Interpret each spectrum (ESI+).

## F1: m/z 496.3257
83.0491 47 C5H7O+
89.0596 652
113.0595 22
127.0751 959 C7H11O2+
133.0857 447
134.0598 309 C8H8NO+
164.0704 45 C9H10NO2+
178.0860 345 C10H12NO2+
216.1017 869 C13H14NO2+
234.1122 246 C13H16NO3+
241.2154 24
278.1372 29
346.2372 200 C21H32NO3+
366.1907 999 C19H28NO6+
496.3257 178 C27H46NO7+ (precursor)
Likely formula C27H45NO7 ([M+H]+, ion C27H46NO7+). Class: Benzene and substituted derivatives. Estimated probability 0.85. Observed at 347 s.

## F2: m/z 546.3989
85.1012 32
89.0596 180
113.0595 999 C6H9O2+
121.0646 74 C8H9O+
127.0751 21
133.0857 121
135.0802 116 C9H11O+
147.0803 22
161.0959 58 C11H13O+
165.0909 50 C10H13O2+
177.1120 37
179.1064 76 C11H15O2+
209.1167 21
223.1327 117 C13H19O3+
247.1325 85 C15H19O3+
247.2052 45 C17H27O+
291.2312 68 C19H31O2+
323.1851 30
403.2324 31
529.3724 32
Tentatively CCCCCCCCCc1ccc(OCCOCCOCCOCCOCCOCCOCCO)cc1 or a related isomer (C29H52O8, [M+NH4]+). Estimated probability 0.51. Observed at 338 s.
Structure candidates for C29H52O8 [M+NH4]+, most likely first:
- 31% CCCCCCCCCc1ccc(OCCOCCOCCOCCOCCOCCOCCO)cc1
- 17% CCCCCCCCCc1ccccc1OCCOCCOCCOCCOCCOCCOCCO
- 11% CCCCCCC(C)(C)c1ccc(OCCOCCOCCOCCOCCOCCOCCO)cc1
- 41% other

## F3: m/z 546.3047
101.0595 785 C5H9O2+
113.0594 999 C6H9O2+
135.0801 81 C9H11O+
161.0958 42 C11H13O+
235.1323 39
279.1582 193 C16H23O4+
291.1581 247 C17H23O4+
Best ion formula, uncertain: C30H44NO8+. This ion alone may not settle the call. Estimated probability 0.68. Observed at 347 s.

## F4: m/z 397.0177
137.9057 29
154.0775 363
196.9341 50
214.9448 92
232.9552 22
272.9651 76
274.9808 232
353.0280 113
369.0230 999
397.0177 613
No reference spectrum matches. Candidate ion formulas, none certain: C19H14BrN2O3+ 0.40. Neutral losses: CO to 369.0230, CO2 to 353.0280. Observed at 339 s.

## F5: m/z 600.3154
81.0699 45 C6H9+
89.0597 42
109.0647 36
113.0595 999 C6H9O2+
127.0752 72 C7H11O2+
133.0858 32
135.0802 107 C9H11O+
153.0908 114 C9H13O2+
161.0959 83 C11H13O+
179.1064 231 C11H15O2+
199.0961 146 C10H15O4+
223.1326 95 C13H19O3+
247.1324 70 C15H19O3+
287.1632 24
291.1583 78 C17H23O4+
377.1953 22
537.2838 36
Best ion formula, uncertain: C33H46NO9+. Estimated probability 0.51. Observed at 340 s.

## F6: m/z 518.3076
113.0595 510 C6H9O2+
135.0802 163 C9H11O+
161.0964 13
207.1376 351 C13H19O2+
335.1838 25 C19H27O5+
406.1834 47 C19H29NNaO7+
518.3079 999 C27H45NNaO7+ (precursor)
Likely formula C27H45NO7 ([M+Na]+, ion C27H45NNaO7+). Class: Benzene and substituted derivatives. This ion alone may not settle the call. Estimated probability 0.79. Observed at 347 s.

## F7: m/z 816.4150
81.0699 29
109.0647 32
113.0595 999 C6H9O2+
127.0752 99 C7H11O2+
135.0802 98 C9H11O+
143.0701 378 C7H11O3+
173.0959 353 C12H13O+
191.1063 100 C12H15O2+
209.1170 108 C12H17O3+
259.1325 56 C16H19O3+
277.1429 50 C16H21O4+
305.1529 36
581.2740 20
625.2999 32
Best ion formula, uncertain: C43H62NO14+. Estimated probability 0.53. Observed at 338 s.

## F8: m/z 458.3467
85.1012 205 C6H13+
87.0440 46 C4H7O2+
89.0596 782
91.0540 29
93.0697 67 C7H9+
113.0596 36
119.0490 27
119.0855 28
121.0646 757 C8H9O+
133.0857 647
135.0798 44 C9H11O+
147.0802 115 C10H11O+
149.0960 47 C10H13O+
163.1116 32
164.0703 108 C9H10NO2+
165.0908 513 C10H13O2+
177.1120 108
209.1168 198 C12H17O3+
227.1276 53 C12H19O4+
247.2053 183 C17H27O+
271.1535 40 C14H23O5+
290.1747 77
291.2311 227
314.1740 68
315.1796 999 C16H27O6+
335.2569 22
441.3206 240 C25H45O6+ (NH3 lost)
447.3462 28
Tentatively CCCCCCCCCc1ccc(OCCOCCOCCOCCOCCO)cc1 or a related isomer (C25H44O6, [M+NH4]+). Estimated probability 0.51. Observed at 339 s.
Structure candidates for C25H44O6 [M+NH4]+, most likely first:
- 28% CCCCCCC(C)(C)c1ccc(OCCOCCOCCOCCOCCO)cc1
- 14% CCCCCCCCCc1ccc(OCCOCCOCCOCCOCCO)cc1
- 58% other

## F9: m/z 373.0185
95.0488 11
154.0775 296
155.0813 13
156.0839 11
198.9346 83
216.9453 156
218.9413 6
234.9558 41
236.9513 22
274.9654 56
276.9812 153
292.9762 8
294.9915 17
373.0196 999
Likely inorganic or metal-containing ion. Estimated probability 0.80. Observed at 349 s.

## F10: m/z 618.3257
89.0597 30
113.0595 999 C6H9O2+
129.0544 338 C6H9O3+
133.0647 25
133.0857 32
135.0802 129 C9H11O+
161.0959 128 C11H13O+
205.1222 36
223.1327 23
267.1585 56 C15H23O4+
291.1583 352 C17H23O4+
307.1530 22
351.1798 117 C19H27O6+
601.2992 22
Tentatively C=C(C)C(=O)OCCOCC(O)COc1ccc(C(C)(C)c2ccc(OCC(O)COCCOC(=O)C(=C)C)cc2)cc1 or a related isomer (C33H44O10, [M+NH4]+). Class: Benzene and substituted derivatives. Estimated probability 0.52. Observed at 335 s.

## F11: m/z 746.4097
89.0595 28
95.0854 92 C7H11+
113.0595 999 C6H9O2+
123.0802 148 C8H11O+
127.0751 33
135.0802 154 C9H11O+
151.0753 54 C9H11O2+
161.0959 141 C11H13O+
167.1065 55 C10H15O2+
179.1063 188 C11H15O2+
195.1012 107 C11H15O3+
205.1221 62 C13H17O2+
213.1117 60 C11H17O4+
223.1326 129 C13H19O3+
291.1580 55 C17H23O4+
335.1856 30
343.1897 52 C21H27O4+
Best ion formula, uncertain: C40H60NO12+. Estimated probability 0.51. Observed at 344 s.

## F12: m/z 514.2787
81.0699 28
109.0646 21
113.0595 999 C6H9O2+
121.0646 50 C8H9O+
127.0750 23
135.0801 66 C9H11O+
157.0858 111 C8H13O3+
161.0959 55 C11H13O+
179.1063 63 C11H15O2+
181.0856 55 C10H13O3+
199.0964 27
247.1324 66 C15H19O3+
291.1580 25
319.1527 24
359.1848 31
363.1798 151 C20H27O6+
497.2526 44 C29H37O7+ (NH3 lost)
Tentatively C=C(C)C(=O)OCCOCCOc1ccc(C(C)(C)c2ccc(OCC(O)C(=O)C(=C)C)cc2)cc1 or a related isomer (C29H36O7, [M+NH4]+). Estimated probability 0.51. Observed at 344 s.

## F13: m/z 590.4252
85.1012 198 C6H13+
87.0440 143 C4H7O2+
89.0596 999
93.0697 37
113.0595 440 C6H9O2+
121.0646 307 C8H9O+
127.0750 27
131.0701 57 C6H11O3+
133.0857 728
135.0802 100 C9H11O+
147.0802 131 C10H11O+
149.0960 80 C10H13O+
161.0958 53 C11H13O+
163.1116 46 C11H15O+
165.0909 203 C10H13O2+
177.1119 193
179.1063 65 C11H15O2+
191.1063 34
209.1171 81 C12H17O3+
221.1378 31
247.1335 35
247.2052 259 C17H27O+
273.2204 36
291.2311 416 C19H31O2+
335.2574 73
447.2579 73 C22H39O9+
573.3992 140 C31H57O9+ (NH3 lost)
590.4241 35 C31H60NO9+ (precursor)
Tentatively CCCCCCCCCc1ccc(OCCOCCOCCOCCOCCOCCOCCOCCO)cc1 or a related isomer (C31H56O9, [M+NH4]+). Estimated probability 0.52. Observed at 336 s.
Structure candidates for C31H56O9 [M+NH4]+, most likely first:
- 30% CCCCCCCCCc1ccc(OCCOCCOCCOCCOCCOCCOCCOCCO)cc1
- 20% CCCCCCC(C)(C)c1ccc(OCCOCCOCCOCCOCCOCCOCCOCCO)cc1
- 50% other

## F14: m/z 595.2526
113.0595 34
121.0282 390 C7H5O2+
121.0646 24
123.0438 135 C7H7O2+
131.0491 21
133.0643 22
139.0387 271 C7H7O3+
147.0802 80 C10H11O+
151.0388 68 C8H7O3+
175.0751 338 C11H11O2+
193.0856 999 C11H13O3+
211.0961 45 C11H15O4+
247.1325 61 C15H19O3+
265.1429 267 C15H21O4+
385.1642 163 C22H25O6+
Best ion formula, uncertain: C33H39O10+. Estimated probability 0.51. Observed at 347 s.

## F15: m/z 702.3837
95.0854 106 C7H11+
113.0595 999 C6H9O2+
123.0802 178 C8H11O+
135.0802 172 C9H11O+
151.0753 39
161.0959 106 C11H13O+
167.1064 35
179.1064 405 C11H15O2+
195.1013 113 C11H15O3+
205.1220 36
213.1116 27
223.1325 29
291.1580 45 C17H23O4+
335.1850 37
439.2482 22
Best ion formula, uncertain: C38H56NO11+. Estimated probability 0.54. Observed at 344 s.

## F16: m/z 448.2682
81.0698 27
91.0541 31
93.0697 28
95.0855 38
109.0647 78 C7H9O+
111.0802 31
113.0595 30
127.0751 35
139.0751 209 C8H11O2+
167.0701 999 C9H11O3+
185.0806 217 C9H13O4+
318.1330 242 C17H20NO5+
336.1435 576 C17H22NO6+
356.2164 21
448.2691 728 C25H38NO6+ (precursor)
Likely formula C25H37NO6 ([M+H]+, ion C25H38NO6+). Estimated probability 0.75. Observed at 342 s.

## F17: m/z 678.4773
85.1012 208 C6H13+
87.0440 217 C4H7O2+
89.0596 999 C4H9O2+
113.0595 103 C6H9O2+
119.0490 24
121.0646 189 C8H9O+
131.0702 80 C6H11O3+
133.0857 712 C6H13O3+
135.0802 58 C9H11O+
147.0802 124 C10H11O+
149.0960 68 C10H13O+
161.0958 31
163.1118 42 C11H15O+
165.0908 115 C10H13O2+
175.0965 38
177.1119 191 C8H17O4+
191.1064 37
193.1221 25
209.1168 43 C12H17O3+
221.1374 33
235.1326 24
247.2051 253 C17H27O+
273.2203 38
291.2311 370 C19H31O2+
335.2572 53 C21H35O3+
447.3464 30
661.4523 66 C35H65O11+ (NH3 lost)
678.4772 43 C35H68NO11+ (precursor)
Tentatively CCCCCCCCCc1ccc(OCCOCCOCCOCCOCCOCCOCCOCCOCCOCCO)cc1 or a related isomer (C35H64O11, [M+NH4]+). Class: Phenol ethers. Estimated probability 0.52. Observed at 334 s.
Structure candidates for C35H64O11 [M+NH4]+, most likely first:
- 18% CCCCCCCCCc1ccc(OCCOCCOCCOCCOCCOCCOCCOCCOCCOCCO)cc1
- 14% CCCCCCC(C)(C)c1ccc(OCCOCCOCCOCCOCCOCCOCCOCCOCCOCCO)cc1
- 6% CC(C)CC(C)CC(C)c1ccc(OCCOCCOCCOCCOCCOCCOCCOCCOCCOCCO)cc1
- 62% other

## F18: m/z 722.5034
85.1012 187 C6H13+
87.0440 245 C4H7O2+
89.0596 999 C4H9O2+
99.0437 24
113.0595 135 C6H9O2+
121.0646 152 C8H9O+
131.0701 91 C6H11O3+
133.0857 723 C6H13O3+
135.0802 60 C9H11O+
147.0802 129 C10H11O+
149.0959 74 C10H13O+
163.1118 47 C11H15O+
165.0908 90 C10H13O2+
175.0962 47 C8H15O4+
177.1120 168 C8H17O4+
191.1064 33
193.1216 33
209.1173 33
211.1330 26
221.1375 31
235.1320 24
247.2051 246 C17H27O+
273.2209 39
291.2311 324 C19H31O2+
335.2576 56 C21H35O3+
447.3489 31
705.4791 37
722.5043 48 C37H72NO12+ (precursor)
Tentatively CCCCCCCCCc1ccc(OCCOCCOCCOCCOCCOCCOCCOCCOCCOCCOCCO)cc1 or a related isomer (C37H68O12, [M+NH4]+). Class: Phenol ethers. Estimated probability 0.52. Observed at 333 s.
Structure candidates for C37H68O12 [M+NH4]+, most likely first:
- 37% CCCCCCCCCc1ccc(OCCOCCOCCOCCOCCOCCOCCOCCOCCOCCOCCO)cc1
- 11% CCCCCCC(C)(C)c1ccc(OCCOCCOCCOCCOCCOCCOCCOCCOCCOCCOCCO)cc1
- 6% CCC(C)CCC(CC)c1ccc(OCCOCCOCCOCCOCCOCCOCCOCCOCCOCCOCCO)cc1
- 46% other

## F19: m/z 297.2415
79.0543 166 C6H7+
81.0700 515 C6H9+
83.0855 330 C6H11+
93.0698 394 C7H9+
95.0854 593 C7H11+
97.0646 132 C6H9O+
97.1010 105 C7H13+
107.0854 398 C8H11+
109.1011 382 C8H13+
119.0854 97 C9H11+
121.1010 469 C9H13+
123.1166 186 C9H15+
131.0855 108 C10H11+
133.1009 102 C10H13+
135.0803 102 C9H11O+
135.1166 509 C10H15+
137.1322 136 C10H17+
149.0960 120 C10H13O+
149.1323 164 C11H17+
151.1481 89 C11H19+
153.1273 999 C10H17O+
163.1114 91 C11H15O+
183.1376 156 C11H19O2+
233.2261 237 C17H29+ (CH2O2 + H2O lost)
243.2106 204 C18H27+ (3 H2O lost)
251.2363 170 C17H31O+ (CH2O2 lost)
261.2209 330 C18H29O+ (2 H2O lost)
279.2313 982 C18H31O2+ (H2O lost)
Likely the lipid FA 18:2;O (C18H32O3, [M+H]+). Estimated probability 0.86. Observed at 336 s.

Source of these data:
Species: Homo sapiens
Instrument: Q Exactive
Study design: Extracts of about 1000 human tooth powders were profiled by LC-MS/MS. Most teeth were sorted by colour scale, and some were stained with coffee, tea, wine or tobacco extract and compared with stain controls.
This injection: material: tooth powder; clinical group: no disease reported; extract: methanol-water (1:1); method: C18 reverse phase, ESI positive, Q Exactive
Data set: phase2 1000 teeth
Repository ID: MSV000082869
